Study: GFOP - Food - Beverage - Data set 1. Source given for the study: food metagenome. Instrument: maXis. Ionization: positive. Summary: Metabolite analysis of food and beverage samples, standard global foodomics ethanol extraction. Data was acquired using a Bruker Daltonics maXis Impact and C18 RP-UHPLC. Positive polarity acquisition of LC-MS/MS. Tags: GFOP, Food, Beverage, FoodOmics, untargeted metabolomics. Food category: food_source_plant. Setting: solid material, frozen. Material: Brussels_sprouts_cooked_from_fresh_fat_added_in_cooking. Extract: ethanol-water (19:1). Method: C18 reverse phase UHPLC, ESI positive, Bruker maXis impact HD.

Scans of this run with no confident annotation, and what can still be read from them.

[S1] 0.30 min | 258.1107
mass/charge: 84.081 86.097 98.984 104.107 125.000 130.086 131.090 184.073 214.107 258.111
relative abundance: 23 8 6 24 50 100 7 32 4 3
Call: Tentative composition C8H21NO6P+. A better scan would help confirm this.
Fragment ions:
- 84.081 C5H10N+
- 86.097 C5H12N+
- 98.984 H4O4P+
- 104.107 C5H14NO+
- 125.000 C2H6O4P+
- 130.086 C6H12NO2+
- 184.073 C5H15NO4P+
- 258.111 C8H21NO6P+ (precursor)

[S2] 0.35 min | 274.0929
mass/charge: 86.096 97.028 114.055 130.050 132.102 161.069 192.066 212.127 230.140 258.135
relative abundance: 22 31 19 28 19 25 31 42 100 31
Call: Tentative composition C11H16NO7+. A better scan would help confirm this.
Ranked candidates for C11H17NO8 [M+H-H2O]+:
- 7% O=C(O)C1CCC(=O)N1CC1(O)OCC(O)C(O)C1O
- 6% N-Fructosyl pyroglutamate, O=C(O)C1CCC(=O)N1CC1(O)OC(CO)C(O)C1O
- 87% none of these
Fragment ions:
- 86.096 C5H12N+
- 97.028 C5H5O2+
- 114.055 C5H8NO2+
- 130.050 C5H8NO3+
- 192.066 C10H10NO3+

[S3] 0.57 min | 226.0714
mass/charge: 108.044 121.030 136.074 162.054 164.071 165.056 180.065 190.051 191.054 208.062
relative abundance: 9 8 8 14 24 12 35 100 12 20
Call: C10H12NO5+; most likely C10H11NO5 as [M+H]+. No structure assigned.
Fragment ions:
- 108.044 C6H6NO+
- 121.030 C7H5O2+
- 136.074 C8H10NO+
- 162.054 C9H8NO2+
- 164.071 C9H10NO2+
- 165.056 C9H9O3+
- 180.065 C9H10NO3+
- 190.051 C10H8NO3+
- 208.062 C10H10NO4+

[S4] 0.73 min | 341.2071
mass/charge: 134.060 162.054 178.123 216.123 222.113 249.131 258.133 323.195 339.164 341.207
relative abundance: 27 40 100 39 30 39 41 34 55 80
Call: Tentative composition C17H29N2O5+. A better scan would help confirm this.
Fragment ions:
- 134.060 C8H8NO+
- 162.054 C9H8NO2+
- 178.123 C11H16NO+
- 216.123 C10H18NO4+
- 222.113 C12H16NO3+
- 258.133 C12H20NO5+
- 323.195 C17H27N2O4+
- 341.207 C17H29N2O5+ (precursor)

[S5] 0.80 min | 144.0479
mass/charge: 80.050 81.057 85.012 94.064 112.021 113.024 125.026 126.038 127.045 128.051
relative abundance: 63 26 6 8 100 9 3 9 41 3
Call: C6H10NOS+; most likely C6H9NOS as [M+H]+. No structure assigned.
Fragment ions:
- 80.050 C5H6N+
- 85.012 C4H5S+
- 94.064 C6H8N+
- 112.021 C5H6NS+
- 126.038 C6H8NS+

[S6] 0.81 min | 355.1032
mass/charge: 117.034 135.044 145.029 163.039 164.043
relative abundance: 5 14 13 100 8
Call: Likely Chlorogenic Acid, O=C(C=Cc1ccc(O)c(O)c1)OC1CC(O)(C(=O)O)CC(O)C1O (C16H18O9, [M+H]+). Class: Cinnamic acids and derivatives.
Ranked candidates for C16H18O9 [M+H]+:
- 87% Chlorogenic Acid, O=C(C=Cc1ccc(O)c(O)c1)OC1CC(O)(C(=O)O)CC(O)C1O
- 4% Cryptochlorogenic acid, O=C(C=Cc1ccc(O)c(O)c1)OC1C(O)CC(O)(C(=O)O)CC1O
- 9% none of these
Fragment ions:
- 117.034 C8H5O+
- 135.044 C8H7O2+ from *C=Cc1ccc(O)c(O)c1
- 145.029 C9H5O2+
- 163.039 C9H7O3+ caffeoyl acylium

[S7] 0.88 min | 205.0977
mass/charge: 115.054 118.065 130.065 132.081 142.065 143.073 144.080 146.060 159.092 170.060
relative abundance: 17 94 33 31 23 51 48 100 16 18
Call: Likely Tryptophan, NC(Cc1c[nH]c2ccccc12)C(=O)O (C11H12N2O2, [M+H]+). Class: Indoles and derivatives.
Ranked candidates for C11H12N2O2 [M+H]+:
- 72% Tryptophan, NC(Cc1c[nH]c2ccccc12)C(=O)O
- 28% none of these
Fragment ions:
- 115.054 C9H7+
- 118.065 C8H8N+ from *c1c[nH]c2ccccc12
- 130.065 C9H8N+ indolylmethyl (quinolinium)
- 132.081 C9H10N+ from *Cc1c[nH]c2ccccc12
- 142.065 C10H8N+
- 144.080 C10H10N+
- 146.060 C9H8NO+
- 159.092 C10H11N2+ tryptophan immonium
- 170.060 C11H8NO+

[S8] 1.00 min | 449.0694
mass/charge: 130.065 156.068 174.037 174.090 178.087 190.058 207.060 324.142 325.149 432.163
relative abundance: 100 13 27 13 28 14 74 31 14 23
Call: [M+H]+ of C16H20N2O9S2; probably Indolylmethyl glucosinolate, O=S(=O)(O)ON=C(Cc1c[nH]c2ccccc12)SC1OC(CO)C(O)C(O)C1O or a near isomer. Class: Organooxygen compounds.
Ranked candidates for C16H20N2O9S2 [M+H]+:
- 34% Indolylmethyl glucosinolate, O=S(=O)(O)ON=C(Cc1c[nH]c2ccccc12)SC1OC(CO)C(O)C(O)C1O
- 5% O=S(=O)(O)ON=C(Cc1cc2ccccc2[nH]1)SC1OC(CO)C(O)C(O)C1O
- 61% none of these
Fragment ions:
- 130.065 C9H8N+
- 174.037 C10H8NS+
- 174.090 C11H12NO+

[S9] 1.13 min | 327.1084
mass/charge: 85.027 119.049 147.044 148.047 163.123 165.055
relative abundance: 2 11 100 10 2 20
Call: [M+H]+ of C15H18O8; probably Coumaroyl Hexoside, O=C(C=Cc1ccc(O)cc1)OC1OC(CO)C(O)C(O)C1O or a near isomer. Class: Cinnamic acids and derivatives.
Ranked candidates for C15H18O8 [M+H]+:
- 29% Coumaroyl Hexoside, O=C(C=Cc1ccc(O)cc1)OC1OC(CO)C(O)C(O)C1O
- 7% O=C(O)C=Cc1ccc(OC2OC(CO)C(O)C(O)C2O)cc1
- 4% O=C(C=Cc1ccccc1O)OC1OC(CO)C(O)C(O)C1O
- 3% O=C(C=Cc1ccc(O)cc1)OCC1OC(O)C(O)C(O)C1O
- 3% O=c1ccc2c(o1)CC(OC1OC(CO)C(O)C(O)C1O)C=C2
- 54% none of these
Fragment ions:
- 119.049 C8H7O+
- 147.044 C9H7O2+
- 165.055 C9H9O3+

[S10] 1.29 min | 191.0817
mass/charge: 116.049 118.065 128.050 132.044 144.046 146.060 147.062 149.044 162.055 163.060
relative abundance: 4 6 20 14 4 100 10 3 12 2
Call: C10H11N2O2+; most likely C10H10N2O2 as [M+H]+. No structure assigned.
Fragment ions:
- 116.049 C8H6N+
- 118.065 C8H8N+
- 128.050 C9H6N+
- 132.044 C8H6NO+
- 146.060 C9H8NO+
- 162.055 C9H8NO2+

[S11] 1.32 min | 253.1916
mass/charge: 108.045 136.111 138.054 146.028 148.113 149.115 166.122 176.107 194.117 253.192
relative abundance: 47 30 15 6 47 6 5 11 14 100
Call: Tentative composition C14H25N2O2+. A better scan would help confirm this.
Fragment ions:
- 108.045 C6H6NO+
- 136.111 C9H14N+
- 138.054 C7H8NO2+
- 148.113 C10H14N+
- 166.122 C10H16NO+
- 176.107 C11H14NO+
- 194.117 C11H16NO2+
- 253.192 C14H25N2O2+ (precursor)

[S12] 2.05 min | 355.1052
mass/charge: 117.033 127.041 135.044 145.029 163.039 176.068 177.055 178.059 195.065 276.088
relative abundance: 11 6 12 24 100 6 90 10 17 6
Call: [M+H]+ of C16H18O9; probably Chlorogenic Acid, O=C(C=Cc1ccc(O)c(O)c1)OC1CC(O)(C(=O)O)CC(O)C1O or a near isomer.
Ranked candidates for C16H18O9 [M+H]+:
- 38% Chlorogenic Acid, O=C(C=Cc1ccc(O)c(O)c1)OC1CC(O)(C(=O)O)CC(O)C1O
- 3% Cryptochlorogenic acid, O=C(C=Cc1ccc(O)c(O)c1)OC1C(O)CC(O)(C(=O)O)CC1O
- 3% 1-Caffeoylquinic acid, O=C(C=Cc1ccc(O)c(O)c1)OC1(C(=O)O)CC(O)C(O)C(O)C1
- 56% none of these
Fragment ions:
- 117.033 C8H5O+
- 135.044 C8H7O2+
- 145.029 C9H5O2+
- 163.039 C9H7O3+
- 177.055 C10H9O3+
- 195.065 C10H11O4+

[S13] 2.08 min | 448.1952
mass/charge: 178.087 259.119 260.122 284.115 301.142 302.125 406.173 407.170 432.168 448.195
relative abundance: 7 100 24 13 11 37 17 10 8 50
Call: Tentatively NC1=NC2NCC(CNc3ccc(C(=O)NC(CCC(=O)O)C(=O)O)cc3)NC2C(=O)N1 (C19H25N7O6, [M+H]+). Class: Carboxylic acids and derivatives.
Ranked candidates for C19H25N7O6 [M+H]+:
- 56% NC1=NC2NCC(CNc3ccc(C(=O)NC(CCC(=O)O)C(=O)O)cc3)NC2C(=O)N1
- 44% none of these
Fragment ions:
- 178.087 C10H12NO2+
- 302.125 C14H16N5O3+
- 406.173 C18H24N5O6+
- 407.170 C17H23N6O6+
- 448.195 C19H26N7O6+ (precursor)

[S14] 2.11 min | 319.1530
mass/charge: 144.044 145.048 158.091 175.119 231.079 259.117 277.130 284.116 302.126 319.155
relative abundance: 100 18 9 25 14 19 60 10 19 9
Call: Tentative composition C14H19N6O3+. A better scan would help confirm this.
Fragment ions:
- 144.044 C9H6NO+
- 175.119 C6H15N4O2+
- 259.117 C13H15N4O2+
- 277.130 C13H17N4O3+
- 284.116 C14H14N5O2+
- 302.126 C14H16N5O3+

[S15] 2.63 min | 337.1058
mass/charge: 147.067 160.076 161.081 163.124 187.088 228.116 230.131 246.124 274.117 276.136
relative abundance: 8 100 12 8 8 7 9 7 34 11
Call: Tentative composition C18H18NaO5+. This ion alone may not settle the call. Some main peaks are unassigned, so the spectrum may be mixed.

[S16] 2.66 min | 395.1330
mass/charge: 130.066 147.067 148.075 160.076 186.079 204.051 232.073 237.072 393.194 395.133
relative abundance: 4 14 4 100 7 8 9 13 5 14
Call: Tentative composition C17H24NaO9+. A better scan would help confirm this. Some main peaks are unassigned, so the spectrum may be mixed.

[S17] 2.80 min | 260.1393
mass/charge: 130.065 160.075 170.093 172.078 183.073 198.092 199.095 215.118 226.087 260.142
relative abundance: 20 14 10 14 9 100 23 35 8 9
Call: Tentative composition C14H18N3O2+.
Fragment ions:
- 130.065 C9H8N+
- 160.075 C10H10NO+
- 170.093 C7H12N3O2+
- 198.092 C13H12NO+
- 215.118 C13H15N2O+

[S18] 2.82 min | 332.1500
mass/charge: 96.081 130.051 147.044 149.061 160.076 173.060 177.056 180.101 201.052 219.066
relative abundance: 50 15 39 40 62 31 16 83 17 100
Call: Tentative composition C18H22NO5+.
Fragment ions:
- 96.081 C6H10N+
- 130.051 C5H8NO3+
- 147.044 C9H7O2+
- 160.076 C10H10NO+
- 173.060 C11H9O2+
- 177.056 C10H9O3+
- 180.101 C10H14NO2+
- 201.052 C12H9O3+
- 219.066 C12H11O4+

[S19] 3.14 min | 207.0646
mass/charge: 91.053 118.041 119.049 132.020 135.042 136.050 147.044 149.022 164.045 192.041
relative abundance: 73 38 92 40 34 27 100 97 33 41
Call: Tentatively Sinapic acid, COc1cc(C=CC(=O)O)cc(OC)c1O (C11H12O5, [M+H-H2O]+). Class: Cinnamic acids and derivatives.
Ranked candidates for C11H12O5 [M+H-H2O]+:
- 55% Sinapic acid, COc1cc(C=CC(=O)O)cc(OC)c1O
- 45% none of these
Fragment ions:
- 91.053 C7H7+
- 119.049 C8H7O+
- 135.042 C8H7O2+
- 147.044 C9H7O2+
- 149.022 C8H5O3+

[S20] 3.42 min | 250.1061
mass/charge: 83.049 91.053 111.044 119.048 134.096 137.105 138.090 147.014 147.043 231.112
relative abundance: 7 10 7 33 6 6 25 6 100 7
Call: C13H16NO4+; most likely C13H15NO4 as [M+H]+. No structure assigned. Class: Cinnamic acids and derivatives.
Ranked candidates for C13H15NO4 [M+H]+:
- 14% 4-[[(E)-3-(4-hydroxyphenyl)prop-2-enoyl]amino]butanoic acid, O=C(O)CCCNC(=O)C=Cc1ccc(O)cc1 (in silico)
- 86% none of these
Fragment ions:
- 83.049 C5H7O+
- 91.053 C7H7+
- 111.044 C6H7O2+
- 119.048 C8H7O+
- 134.096 C9H12N+
- 138.090 C8H12NO+
- 147.043 C9H7O2+

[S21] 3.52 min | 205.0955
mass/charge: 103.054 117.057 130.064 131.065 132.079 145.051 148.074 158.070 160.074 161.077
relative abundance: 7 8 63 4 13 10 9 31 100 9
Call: Tentatively 2-(4-methoxy-1H-indol-3-yl)acetamide, COc1cccc2[nH]cc(CC(N)=O)c12 (C11H12N2O2, [M+H]+). Class: Indoles and derivatives.
Ranked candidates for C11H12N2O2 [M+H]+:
- 55% 2-(4-methoxy-1H-indol-3-yl)acetamide, COc1cccc2[nH]cc(CC(N)=O)c12
- 5% N-[(4-methoxy-1H-indol-3-yl)methyl]formamide, COc1cccc2[nH]cc(CNC=O)c12
- 40% none of these
Fragment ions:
- 103.054 C8H7+
- 130.064 C9H8N+
- 132.079 C9H10N+
- 148.074 C9H10NO+
- 160.074 C10H10NO+

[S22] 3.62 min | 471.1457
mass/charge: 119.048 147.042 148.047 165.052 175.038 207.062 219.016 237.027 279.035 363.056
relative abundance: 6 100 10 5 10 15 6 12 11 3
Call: Tentative composition C21H27O12+.
Ranked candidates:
- 20% O=C(C=Cc1ccc(O)cc1)OCC1OC(O)C(OC2OC(CO)C(O)C(O)C2O)C(O)C1O as [M+H-H2O]+
- 3% CC(CC(=O)O)(CC(=O)O)OC1OC(COC(=O)C=Cc2ccc(O)cc2)C(O)C(O)C1O as [M+H]+
- 77% none of these
Fragment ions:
- 119.048 C8H7O+
- 147.042 C9H7O2+
- 165.052 C9H9O3+
- 175.038 C10H7O3+
- 207.062 C11H11O4+
- 279.035 C9H11O10+

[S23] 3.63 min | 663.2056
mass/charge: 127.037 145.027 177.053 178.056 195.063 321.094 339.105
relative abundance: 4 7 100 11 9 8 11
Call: [M+H-H2O]+ of C28H40O19; a weak lead is COc1cc(C=CC(=O)OCC2OC(OC3(CO)OC(CO)C(O)C3O)C(O)C(O)C2OC2OC(CO)C(O)C(O)C2O)ccc1O or something close to it.
Fragment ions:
- 127.037 C6H7O3+
- 145.027 C9H5O2+
- 177.053 C10H9O3+
- 195.063 C10H11O4+
- 339.105 C16H19O8+

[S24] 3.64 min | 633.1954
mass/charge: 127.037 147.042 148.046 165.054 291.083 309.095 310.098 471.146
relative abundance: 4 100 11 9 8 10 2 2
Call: Tentative composition C27H37O17+.
Fragment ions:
- 127.037 C6H7O3+
- 147.042 C9H7O2+
- 165.054 C9H9O3+
- 309.095 C15H17O7+

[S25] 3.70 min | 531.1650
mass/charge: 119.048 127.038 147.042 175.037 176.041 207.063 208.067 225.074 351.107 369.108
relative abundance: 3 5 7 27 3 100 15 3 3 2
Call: C23H31O14+; most likely C23H32O15 as [M+H-H2O]+. No structure assigned. Class: Cinnamic acids and derivatives. A better scan would help confirm this.
Ranked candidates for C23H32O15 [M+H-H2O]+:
- 30% Sibiricose A1, COc1cc(C=CC(=O)OCC2OC(OC3(CO)OC(CO)C(O)C3O)C(O)C(O)C2O)cc(OC)c1O
- 8% Sibiricose A6, COc1cc(C=CC(=O)OC2C(O)C(CO)OC2(CO)OC2OC(CO)C(O)C(O)C2O)cc(OC)c1O
- 62% none of these
Fragment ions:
- 127.038 C6H7O3+
- 147.042 C9H7O2+
- 175.037 C10H7O3+
- 207.063 C11H11O4+

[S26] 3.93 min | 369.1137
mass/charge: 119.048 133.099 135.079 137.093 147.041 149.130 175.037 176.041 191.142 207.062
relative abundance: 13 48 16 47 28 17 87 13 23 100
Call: Tentative composition C17H21O9+. A better scan would help confirm this.
Ranked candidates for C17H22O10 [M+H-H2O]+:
- 11% COc1cc(C=CC(=O)OCC2OC(O)C(O)C(O)C2O)cc(OC)c1O
- 10% Sinapoylhexoside, COc1cc(C=CC(=O)OC2OC(CO)C(O)C(O)C2O)cc(OC)c1O
- 4% COc1cc(C=CC(=O)OCC(O)C(O)C(O)C(O)C=O)cc(OC)c1O
- 75% none of these
Fragment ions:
- 119.048 C8H7O+
- 135.079 C9H11O+
- 175.037 C10H7O3+
- 191.142 C13H19O+
- 207.062 C11H11O4+

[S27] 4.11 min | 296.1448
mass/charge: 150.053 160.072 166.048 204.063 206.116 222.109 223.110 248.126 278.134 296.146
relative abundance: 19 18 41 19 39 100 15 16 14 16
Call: Tentative composition C15H22NO5+. A better scan would help confirm this.
Fragment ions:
- 150.053 C8H8NO2+
- 166.048 C8H8NO3+
- 206.116 C12H16NO2+
- 248.126 C14H18NO3+
- 296.146 C15H22NO5+ (precursor)

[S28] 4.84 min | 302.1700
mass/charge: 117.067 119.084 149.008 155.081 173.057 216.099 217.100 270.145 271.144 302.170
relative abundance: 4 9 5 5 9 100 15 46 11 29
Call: Likely Spirotetramat BYI08330-enol, COC1CCC2(CC1)NC(=O)C(c1cc(C)ccc1C)=C2O (C18H23NO3, [M+H]+). Class: Benzene and substituted derivatives.
Ranked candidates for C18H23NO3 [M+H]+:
- 81% Spirotetramat BYI08330-enol, COC1CCC2(CC1)NC(=O)C(c1cc(C)ccc1C)=C2O
- 5% COC1CCC2(C1)NC(=O)C(c1c(C)cc(C)cc1C)C2=O
- 14% none of these
Fragment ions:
- 119.084 C9H11+
- 173.057 C11H9O2+
- 216.099 C13H14NO2+

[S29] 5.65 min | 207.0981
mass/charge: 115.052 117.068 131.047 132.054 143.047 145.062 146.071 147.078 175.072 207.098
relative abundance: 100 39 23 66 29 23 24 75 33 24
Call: Tentative composition C10H16NaO3+. The call may need more than this one scan.
Fragment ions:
- 145.062 C8H10NaO+
- 147.078 C8H12NaO+
- 175.072 C9H12NaO2+
- 207.098 C10H16NaO3+ (precursor)

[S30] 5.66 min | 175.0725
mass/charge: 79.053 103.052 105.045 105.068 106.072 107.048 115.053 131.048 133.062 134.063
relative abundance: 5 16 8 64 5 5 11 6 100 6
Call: The ion is C11H11O2+. Some main peaks are unassigned, so the spectrum may be mixed.
